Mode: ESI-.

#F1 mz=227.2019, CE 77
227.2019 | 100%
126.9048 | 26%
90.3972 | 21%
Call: The ion is C14H27O2-. A better scan would help confirm this. Elutes at 347 s.

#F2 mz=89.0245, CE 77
89.0245 | 100% = precursor
52.7507 | 12%
47.4609 | 11%
43.0191 | 41% = C2H3O-
Call: The ion is C3H5O3-. A better scan would help confirm this. Elutes at 345 s.

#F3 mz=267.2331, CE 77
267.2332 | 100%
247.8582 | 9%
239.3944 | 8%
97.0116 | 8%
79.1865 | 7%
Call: Tentative composition C17H31O2-. A better scan would help confirm this. Elutes at 346 s.

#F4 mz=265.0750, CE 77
140.6294 | 15%
112.2160 | 14%
83.3951 | 12%
79.0038 | 15% = CH3O4-
69.8794 | 14%
59.0138 | 100% = C2H3O2-
58.1928 | 14%
56.4724 | 13%
Call: Tentative composition C10H17O6S-. Elutes at 348 s.

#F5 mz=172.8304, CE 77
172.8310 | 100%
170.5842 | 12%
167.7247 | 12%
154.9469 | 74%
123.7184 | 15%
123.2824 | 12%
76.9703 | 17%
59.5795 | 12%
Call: Reads as inorganic or metal-containing ion. A better scan would help confirm this. Elutes at 345 s.

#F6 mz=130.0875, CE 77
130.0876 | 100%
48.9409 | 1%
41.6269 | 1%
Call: The ion is C6H12NO2-. A better scan would help confirm this. Elutes at 346 s.

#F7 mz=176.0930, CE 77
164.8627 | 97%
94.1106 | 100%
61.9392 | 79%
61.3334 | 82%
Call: The ion is C7H14NO4-. Much of the strong signal is not assigned to this ion. Elutes at 346 s.

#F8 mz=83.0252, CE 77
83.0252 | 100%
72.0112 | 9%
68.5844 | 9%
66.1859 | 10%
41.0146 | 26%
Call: The ion is C3H3N2O-. A better scan would help confirm this. Elutes at 343 s.

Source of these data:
Species: Escherichia coli
MS platform: Thermo Orbitrap Exploris 240
Preparation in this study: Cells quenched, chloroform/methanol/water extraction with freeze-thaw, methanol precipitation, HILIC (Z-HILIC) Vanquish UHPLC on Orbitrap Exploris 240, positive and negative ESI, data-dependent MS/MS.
Sample metadata: time: 2 h; treatment: untreated growth control; strain: clinical isolate; material: bacterial cell pellet; sample source: E coli bacteria medium supernatant
Dataset: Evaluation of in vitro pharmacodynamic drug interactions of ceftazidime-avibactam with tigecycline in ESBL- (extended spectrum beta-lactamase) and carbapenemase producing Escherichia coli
